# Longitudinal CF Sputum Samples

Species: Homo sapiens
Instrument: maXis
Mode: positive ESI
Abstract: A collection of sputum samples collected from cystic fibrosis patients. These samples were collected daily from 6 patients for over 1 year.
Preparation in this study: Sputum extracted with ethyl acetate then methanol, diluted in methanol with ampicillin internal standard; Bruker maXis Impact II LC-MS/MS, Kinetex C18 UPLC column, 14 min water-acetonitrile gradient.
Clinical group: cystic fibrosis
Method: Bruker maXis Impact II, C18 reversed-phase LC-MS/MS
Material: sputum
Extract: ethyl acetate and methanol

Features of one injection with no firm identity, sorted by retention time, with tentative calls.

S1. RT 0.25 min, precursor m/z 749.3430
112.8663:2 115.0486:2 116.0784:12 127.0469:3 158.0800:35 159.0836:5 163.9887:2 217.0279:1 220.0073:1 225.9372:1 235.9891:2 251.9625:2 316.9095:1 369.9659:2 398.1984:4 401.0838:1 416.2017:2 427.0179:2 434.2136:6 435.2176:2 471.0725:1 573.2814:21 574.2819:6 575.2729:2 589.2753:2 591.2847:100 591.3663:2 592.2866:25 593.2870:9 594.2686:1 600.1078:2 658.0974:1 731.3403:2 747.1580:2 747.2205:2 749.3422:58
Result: Not annotated.

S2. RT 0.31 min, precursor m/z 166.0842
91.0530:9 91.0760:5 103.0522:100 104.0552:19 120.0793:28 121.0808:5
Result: [M+H]+ of C9H11NO2; best candidate, uncertain: Phenylalanine, NC(Cc1ccccc1)C(=O)O. This scan alone may not settle the call.
Structure candidates for C9H11NO2 [M+H]+, most likely first: Phenylalanine, NC(Cc1ccccc1)C(=O)O: 0.60; none of these: 0.40
Assigned peaks: 91.0530 = C7H7+ (C2H5NO2 lost); 103.0522 = C8H7+ (CH5NO2 lost); 120.0793 = C8H10N+ (CH2O2 lost)

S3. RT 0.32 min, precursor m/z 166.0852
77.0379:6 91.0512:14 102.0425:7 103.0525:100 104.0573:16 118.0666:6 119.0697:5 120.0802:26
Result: [M+H]+ of C9H11NO2; best candidate, uncertain: Phenylalanine, NC(Cc1ccccc1)C(=O)O.
Structure candidates for C9H11NO2 [M+H]+, most likely first: Phenylalanine, NC(Cc1ccccc1)C(=O)O: 0.68; none of these: 0.32
Assigned peaks: 77.0379 = C6H5+ (C3H7NO2 lost); 103.0525 = C8H7+ (CH5NO2 lost); 120.0802 = C8H10N+ (CH2O2 lost)
